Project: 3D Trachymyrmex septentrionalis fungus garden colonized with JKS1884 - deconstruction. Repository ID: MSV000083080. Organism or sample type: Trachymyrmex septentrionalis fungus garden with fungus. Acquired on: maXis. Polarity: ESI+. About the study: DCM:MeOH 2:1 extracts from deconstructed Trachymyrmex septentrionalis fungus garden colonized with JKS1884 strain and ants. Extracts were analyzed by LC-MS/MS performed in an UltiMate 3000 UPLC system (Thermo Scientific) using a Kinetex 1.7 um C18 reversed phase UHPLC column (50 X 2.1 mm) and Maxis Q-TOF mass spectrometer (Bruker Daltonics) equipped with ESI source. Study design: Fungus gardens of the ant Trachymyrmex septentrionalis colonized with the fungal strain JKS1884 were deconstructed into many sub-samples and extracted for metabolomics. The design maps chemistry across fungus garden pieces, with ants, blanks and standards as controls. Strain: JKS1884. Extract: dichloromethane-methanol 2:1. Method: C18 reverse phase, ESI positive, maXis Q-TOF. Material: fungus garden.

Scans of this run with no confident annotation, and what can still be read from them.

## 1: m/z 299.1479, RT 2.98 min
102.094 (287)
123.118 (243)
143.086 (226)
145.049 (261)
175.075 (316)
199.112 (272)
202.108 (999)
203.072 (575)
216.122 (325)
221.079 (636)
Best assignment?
Mass differences fit C6H8O6 to 123.118. Ion formula C15H23O6+; adduct and structure open. A better scan would help confirm this.

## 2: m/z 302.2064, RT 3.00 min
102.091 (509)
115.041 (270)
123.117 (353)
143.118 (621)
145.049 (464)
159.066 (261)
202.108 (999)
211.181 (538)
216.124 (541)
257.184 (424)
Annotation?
Ion formula probably C14H28N3O4+. The call may need more than this one scan.

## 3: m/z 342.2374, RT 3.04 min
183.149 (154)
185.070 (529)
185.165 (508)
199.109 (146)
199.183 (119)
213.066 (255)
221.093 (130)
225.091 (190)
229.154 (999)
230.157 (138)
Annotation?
Likely formula C17H31N3O4 ([M+H]+, ion C17H32N3O4+).
Chance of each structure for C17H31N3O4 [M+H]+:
diprotin A, CCC(C)C(N)C(=O)N1CCCC1C(=O)NC(C(=O)O)C(C)CC (14%)
Leu-Leu-Pro, CC(C)CC(N)C(=O)NC(CC(C)C)C(=O)N1CCCC1C(=O)O (5%)
Ile-Leu-Pro, CCC(C)C(N)C(=O)NC(CC(C)C)C(=O)N1CCCC1C(=O)O (4%)
not listed (77%)
